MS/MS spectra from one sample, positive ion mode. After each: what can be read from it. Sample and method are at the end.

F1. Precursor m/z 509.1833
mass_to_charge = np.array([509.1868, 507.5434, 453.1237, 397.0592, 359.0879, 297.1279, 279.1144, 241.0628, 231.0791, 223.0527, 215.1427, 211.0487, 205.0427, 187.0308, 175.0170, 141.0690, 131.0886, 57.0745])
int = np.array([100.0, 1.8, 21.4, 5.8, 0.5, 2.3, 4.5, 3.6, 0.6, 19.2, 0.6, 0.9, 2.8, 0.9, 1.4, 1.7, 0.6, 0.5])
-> Likely metal adduct ion. Estimated probability 0.66. RT 4.8 min.

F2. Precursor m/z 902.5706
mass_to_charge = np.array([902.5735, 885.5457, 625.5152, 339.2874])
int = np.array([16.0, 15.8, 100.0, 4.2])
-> C47H85NO13P+; most likely C47H81O13P as [M+NH4]+. No structure assigned. Class: Glycerophospholipids. Estimated probability 0.82. RT 5.5 min.
Peak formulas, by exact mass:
- 339.2874 C21H39O3+
- 885.5457 C47H82O13P+ (loss of NH3)
- 902.5735 C47H85NO13P+ (precursor)

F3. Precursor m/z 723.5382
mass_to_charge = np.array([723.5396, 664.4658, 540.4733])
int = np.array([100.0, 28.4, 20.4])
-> Tentatively the lipid SM 34:2;O2 (C39H77N2O6P, [M+Na]+). Estimated probability 0.55. RT 5.4 min.
Peak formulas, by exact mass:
- 664.4658 C36H68NNaO6P+ (loss of C3H9N)
- 723.5396 C39H77N2NaO6P+ (precursor)

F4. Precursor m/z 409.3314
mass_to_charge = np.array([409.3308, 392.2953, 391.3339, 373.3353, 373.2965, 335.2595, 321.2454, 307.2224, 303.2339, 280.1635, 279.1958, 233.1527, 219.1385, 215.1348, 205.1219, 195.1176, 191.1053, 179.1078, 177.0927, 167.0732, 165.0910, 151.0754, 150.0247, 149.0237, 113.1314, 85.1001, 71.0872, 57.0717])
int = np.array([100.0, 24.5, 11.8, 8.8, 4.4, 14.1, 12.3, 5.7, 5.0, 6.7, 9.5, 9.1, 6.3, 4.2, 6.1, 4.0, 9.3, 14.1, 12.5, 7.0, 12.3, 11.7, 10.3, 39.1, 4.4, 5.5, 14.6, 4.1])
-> Tentative composition C25H45O4+. RT 5.0 min.

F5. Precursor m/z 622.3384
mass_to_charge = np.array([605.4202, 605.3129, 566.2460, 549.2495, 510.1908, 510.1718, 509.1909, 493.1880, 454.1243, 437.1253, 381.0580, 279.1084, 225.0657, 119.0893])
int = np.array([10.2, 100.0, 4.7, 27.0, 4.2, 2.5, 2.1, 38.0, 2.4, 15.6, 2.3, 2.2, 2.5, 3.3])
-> Tentatively Bis (2,4-di-tert-butylphenyl) pentaerythritol diphosphite, CC(C)(C)c1ccc(OP2OCC3(CO2)COP(Oc2ccc(C(C)(C)C)cc2C(C)(C)C)OC3)c(C(C)(C)C)c1 (C33H50O6P2, [M+NH4]+). Estimated probability 0.69. RT 5.2 min.
Peak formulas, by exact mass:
- 437.1253 C21H27O6P2+
- 493.1880 C25H35O6P2+
- 549.2495 C29H43O6P2+ (loss of C4H11N)
- 605.3129 C33H51O6P2+ (loss of NH3)
Possible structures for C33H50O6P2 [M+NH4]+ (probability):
- Bis (2,4-di-tert-butylphenyl) pentaerythritol diphosphite, CC(C)(C)c1ccc(OP2OCC3(CO2)COP(Oc2ccc(C(C)(C)C)cc2C(C)(C)C)OC3)c(C(C)(C)C)c1 0.69
- other 0.31

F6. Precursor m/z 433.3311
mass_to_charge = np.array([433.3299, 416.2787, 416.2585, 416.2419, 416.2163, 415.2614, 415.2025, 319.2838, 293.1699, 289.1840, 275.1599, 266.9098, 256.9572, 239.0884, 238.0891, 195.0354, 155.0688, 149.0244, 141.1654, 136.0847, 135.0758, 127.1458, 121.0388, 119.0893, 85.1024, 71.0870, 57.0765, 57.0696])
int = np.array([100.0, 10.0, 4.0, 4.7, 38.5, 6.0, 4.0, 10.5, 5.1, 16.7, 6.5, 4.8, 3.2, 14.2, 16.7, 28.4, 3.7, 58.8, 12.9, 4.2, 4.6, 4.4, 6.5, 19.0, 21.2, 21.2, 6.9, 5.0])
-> Composition C27H45O4+; not identified further. A better scan would help confirm this. RT 5.2 min.

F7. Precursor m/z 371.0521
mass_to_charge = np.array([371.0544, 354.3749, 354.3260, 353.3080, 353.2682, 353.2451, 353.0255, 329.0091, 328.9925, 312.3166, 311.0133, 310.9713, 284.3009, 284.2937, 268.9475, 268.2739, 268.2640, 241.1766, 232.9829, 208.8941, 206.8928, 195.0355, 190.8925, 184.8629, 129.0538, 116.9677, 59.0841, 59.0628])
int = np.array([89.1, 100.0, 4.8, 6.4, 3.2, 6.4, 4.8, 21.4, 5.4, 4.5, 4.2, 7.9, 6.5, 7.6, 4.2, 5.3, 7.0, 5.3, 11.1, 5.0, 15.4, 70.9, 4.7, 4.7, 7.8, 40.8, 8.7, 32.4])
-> Likely metal adduct ion. A better scan would help confirm this. Estimated probability 0.73. RT 5.1 min.

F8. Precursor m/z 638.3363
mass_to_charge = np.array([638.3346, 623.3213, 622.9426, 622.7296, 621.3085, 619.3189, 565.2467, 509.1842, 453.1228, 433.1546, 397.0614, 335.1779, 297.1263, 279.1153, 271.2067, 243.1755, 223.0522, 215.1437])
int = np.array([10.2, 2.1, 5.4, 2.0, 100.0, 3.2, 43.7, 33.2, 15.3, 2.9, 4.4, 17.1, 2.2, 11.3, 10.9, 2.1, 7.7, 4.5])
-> Tentative composition C33H54NO7P2+. Estimated probability 0.59. RT 4.8 min.
Peak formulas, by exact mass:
- 215.1437 C15H19O+
- 223.0522 C11H12O3P+
- 271.2067 C19H27O+
- 397.0614 C17H19O7P2+
- 453.1228 C21H27O7P2+
- 509.1842 C25H35O7P2+
- 565.2467 C29H43O7P2+ (loss of C4H11N)
- 621.3085 C33H51O7P2+ (loss of NH3)
- 638.3346 C33H54NO7P2+ (precursor)
Possible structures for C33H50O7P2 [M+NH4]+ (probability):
- CC(C)(C)c1ccc(OP2OCC3(CO2)COP(=O)(Oc2ccc(C(C)(C)C)cc2C(C)(C)C)OC3)c(C(C)(C)C)c1 0.39
- other 0.61

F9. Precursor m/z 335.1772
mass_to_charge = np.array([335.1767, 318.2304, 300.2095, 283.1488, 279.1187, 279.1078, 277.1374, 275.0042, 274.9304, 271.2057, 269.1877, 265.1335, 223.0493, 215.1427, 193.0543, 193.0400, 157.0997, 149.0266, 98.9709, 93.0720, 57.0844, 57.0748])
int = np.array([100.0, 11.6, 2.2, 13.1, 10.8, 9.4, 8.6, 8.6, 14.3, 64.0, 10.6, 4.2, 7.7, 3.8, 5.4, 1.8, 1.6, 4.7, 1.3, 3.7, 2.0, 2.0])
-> Tentative composition C19H28O3P+. May be an in-source fragment. RT 4.7 min.

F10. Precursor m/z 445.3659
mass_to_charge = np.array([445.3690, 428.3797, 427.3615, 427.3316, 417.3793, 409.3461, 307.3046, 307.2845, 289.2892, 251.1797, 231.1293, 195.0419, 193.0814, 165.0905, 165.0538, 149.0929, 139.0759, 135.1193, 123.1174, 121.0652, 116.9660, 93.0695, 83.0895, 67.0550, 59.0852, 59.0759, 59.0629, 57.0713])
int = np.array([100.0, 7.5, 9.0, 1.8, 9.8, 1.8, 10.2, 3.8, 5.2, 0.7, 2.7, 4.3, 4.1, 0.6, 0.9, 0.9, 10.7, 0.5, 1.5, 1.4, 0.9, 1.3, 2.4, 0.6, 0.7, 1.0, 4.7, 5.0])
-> Tentative composition C29H49O3+. RT 5.2 min.

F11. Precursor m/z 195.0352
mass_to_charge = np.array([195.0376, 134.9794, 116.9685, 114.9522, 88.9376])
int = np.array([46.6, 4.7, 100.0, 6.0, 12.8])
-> Likely inorganic or metal-containing ion. Estimated probability 0.80. RT 5.2 min.

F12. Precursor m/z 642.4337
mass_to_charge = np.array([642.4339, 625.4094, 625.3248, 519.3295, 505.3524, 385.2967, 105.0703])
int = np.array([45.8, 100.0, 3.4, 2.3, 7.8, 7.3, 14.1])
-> Tentative composition C38H60NO7+. Estimated probability 0.51. RT 5.1 min.
Peak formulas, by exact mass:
- 105.0703 C8H9+
- 385.2967 C22H41O5+
- 505.3524 C30H49O6+
- 625.4094 C38H57O7+ (loss of NH3)
- 642.4339 C38H60NO7+ (precursor)
Possible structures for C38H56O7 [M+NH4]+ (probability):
- CCCCCCCCCCCCCCCC(=O)OCC(O)C1OC(c2ccc(C)cc2)OC2COC(c3ccc(C)cc3)OC21 (in silico) 0.10
- other 0.90

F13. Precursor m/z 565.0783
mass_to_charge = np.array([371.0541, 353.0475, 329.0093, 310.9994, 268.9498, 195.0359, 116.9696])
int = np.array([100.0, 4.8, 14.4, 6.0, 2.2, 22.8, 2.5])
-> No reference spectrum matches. Tentative formulas, best first: C30H18N2O8P+ (score 0.62, explains 90%). If right, neutral C30H17N2O8P, [M+H]+. RT 5.6 min.

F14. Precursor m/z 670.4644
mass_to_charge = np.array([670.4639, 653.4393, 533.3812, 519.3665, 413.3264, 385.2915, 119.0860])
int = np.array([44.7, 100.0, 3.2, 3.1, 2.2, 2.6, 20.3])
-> C40H64NO7+; most likely C40H60O7 as [M+NH4]+. No structure assigned. Estimated probability 0.79. RT 5.5 min.
Peak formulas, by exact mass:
- 119.0860 C9H11+
- 653.4393 C40H61O7+ (loss of NH3)
- 670.4639 C40H64NO7+ (precursor)
Possible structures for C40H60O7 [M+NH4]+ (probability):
- CCCCCCCCCCCCCCCCCC(=O)OCC(O)C1OC(c2ccc(C)cc2)OC2COC(c3ccc(C)cc3)OC21 0.30
- CCCCCCCCCCCCCCCCCC(=O)OCC(O)C1OC(c2ccc(C)c(C)c2)OC2COC(c3ccccc3)OC21 (in silico) 0.03
- CCCCCCCCCCCCCCCC(=O)OCC(O)C1OC(c2ccc(CC)cc2)OC2COC(c3ccc(CC)cc3)OC21 (in silico) 0.03
- other 0.64

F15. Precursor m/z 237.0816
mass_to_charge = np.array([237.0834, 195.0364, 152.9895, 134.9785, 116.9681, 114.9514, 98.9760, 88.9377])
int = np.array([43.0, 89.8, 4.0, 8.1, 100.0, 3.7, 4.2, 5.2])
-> Reads as calcium adduct ion (CaC8H21O3S+). Estimated probability 0.93. RT 5.1 min.

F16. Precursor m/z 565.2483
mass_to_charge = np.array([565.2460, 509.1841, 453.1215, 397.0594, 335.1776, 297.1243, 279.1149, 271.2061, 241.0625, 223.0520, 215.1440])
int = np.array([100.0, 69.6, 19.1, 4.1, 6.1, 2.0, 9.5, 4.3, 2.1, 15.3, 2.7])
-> Tentative composition C29H43O7P2+. Estimated probability 0.58. RT 4.8 min.
Peak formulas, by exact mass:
- 223.0520 C11H12O3P+
- 271.2061 C19H27O+
- 397.0594 C17H19O7P2+
- 453.1215 C21H27O7P2+
- 509.1841 C25H35O7P2+ (loss of C4H8)
- 565.2460 C29H43O7P2+ (precursor)

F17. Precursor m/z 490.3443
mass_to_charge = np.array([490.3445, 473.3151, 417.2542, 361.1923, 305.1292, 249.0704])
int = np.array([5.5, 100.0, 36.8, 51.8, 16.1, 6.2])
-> Tentative composition C29H49NO3P+. Class: Benzene and substituted derivatives. Estimated probability 0.78. RT 4.7 min.
Peak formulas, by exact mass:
- 305.1292 C17H22O3P+
- 361.1923 C21H30O3P+
- 417.2542 C25H38O3P+ (loss of C4H11N)
- 473.3151 C29H46O3P+ (loss of NH3)
- 490.3445 C29H49NO3P+ (precursor)
Possible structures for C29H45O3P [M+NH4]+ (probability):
- bis(2,4-ditert-butylphenyl) methyl phosphite, COP(Oc1ccc(C(C)(C)C)cc1C(C)(C)C)Oc1ccc(C(C)(C)C)cc1C(C)(C)C 0.30
- CC(C)(C)c1ccc(OP(C)(=O)Oc2ccc(C(C)(C)C)cc2C(C)(C)C)c(C(C)(C)C)c1 0.11
- other 0.59

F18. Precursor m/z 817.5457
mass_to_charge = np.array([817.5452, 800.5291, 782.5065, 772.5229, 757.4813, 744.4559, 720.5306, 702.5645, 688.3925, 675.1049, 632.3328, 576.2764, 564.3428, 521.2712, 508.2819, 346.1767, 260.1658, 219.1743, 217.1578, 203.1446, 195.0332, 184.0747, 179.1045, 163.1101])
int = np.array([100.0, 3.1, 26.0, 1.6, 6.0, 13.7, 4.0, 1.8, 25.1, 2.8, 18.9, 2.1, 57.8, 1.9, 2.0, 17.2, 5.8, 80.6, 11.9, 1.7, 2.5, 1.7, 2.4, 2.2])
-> C48H73N4O7+; most likely C48H69N3O7 as [M+NH4]+. No structure assigned. Class: Benzene and substituted derivatives. Estimated probability 0.74. RT 5.4 min.
Peak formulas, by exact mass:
- 219.1743 C15H23O+
- 260.1658 C16H22NO2+
- 346.1767 C18H24N3O4+
- 564.3428 C33H46N3O5+
- 632.3328 C36H46N3O7+
- 688.3925 C40H54N3O7+
- 720.5306 C44H70N3O5+ (loss of C4H3NO2)
- 744.4559 C44H62N3O7+ (loss of C4H11N)
- 757.4813 C46H65N2O7+ (loss of C2H8N2)
- 782.5065 C48H68N3O6+ (loss of H2O + NH3)
- 817.5452 C48H73N4O7+ (precursor)
Possible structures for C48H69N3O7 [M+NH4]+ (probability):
- CC(C)(C)c1cc(Cn2c(=O)n(Cc3cc(C(C)(C)C)c(O)c(C(C)(C)C)c3)c(=O)n(C(O)c3cc(C(C)(C)C)c(O)c(C(C)(C)C)c3)c2=O)cc(C(C)(C)C)c1O (in silico) 0.12
- CC(C)(C)c1cc(Cn2c(=O)n(Cc3cc(C(C)(C)C)c(O)c(C(C)(C)C)c3)c(=O)n(Cc3cc(C(C)(C)C)c(O)c(C(C)(C)CO)c3)c2=O)cc(C(C)(C)C)c1O (in silico) 0.04
- other 0.84

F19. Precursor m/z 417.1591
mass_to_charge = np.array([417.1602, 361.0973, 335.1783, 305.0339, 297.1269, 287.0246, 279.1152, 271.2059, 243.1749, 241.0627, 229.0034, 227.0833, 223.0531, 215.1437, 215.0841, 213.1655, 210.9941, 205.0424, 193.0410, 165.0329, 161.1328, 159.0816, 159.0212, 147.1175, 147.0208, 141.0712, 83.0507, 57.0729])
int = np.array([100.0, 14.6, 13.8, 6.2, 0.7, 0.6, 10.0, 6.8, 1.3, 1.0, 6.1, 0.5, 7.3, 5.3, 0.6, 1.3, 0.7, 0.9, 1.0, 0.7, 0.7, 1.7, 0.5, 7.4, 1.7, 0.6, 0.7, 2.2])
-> [M+H]+ of C19H30O6P2, probably CC(C)(C)c1ccc(OP2OCC3(COP(O)OC3)CO2)c(C(C)(C)C)c1. Class: Benzene and substituted derivatives. Estimated probability 0.79. RT 4.7 min.
Peak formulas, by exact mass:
- 141.0712 C11H9+
- 147.0208 C5H8O3P+
- 147.1175 C11H15+
- 159.0816 C11H11O+
- 161.1328 C12H17+
- 213.1655 C16H21+
- 215.1437 C15H19O+
- 243.1749 C17H23O+
- 279.1152 C15H20O3P+
- 287.0246 C11H13O5P2+
- 305.0339 C11H15O6P2+
- 335.1783 C19H28O3P+ (loss of H3O3P)
- 361.0973 C15H23O6P2+ (loss of C4H8)
- 417.1602 C19H31O6P2+ (precursor)
Possible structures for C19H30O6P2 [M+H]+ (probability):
- CC(C)(C)c1ccc(OP2OCC3(COP(O)OC3)CO2)c(C(C)(C)C)c1 0.79
- other 0.21

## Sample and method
Sample origin: Homo sapiens
Material: serum
Clinical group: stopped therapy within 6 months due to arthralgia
Method: positive mode
Time: 3 months
Treatment: aromatase inhibitor therapy
Data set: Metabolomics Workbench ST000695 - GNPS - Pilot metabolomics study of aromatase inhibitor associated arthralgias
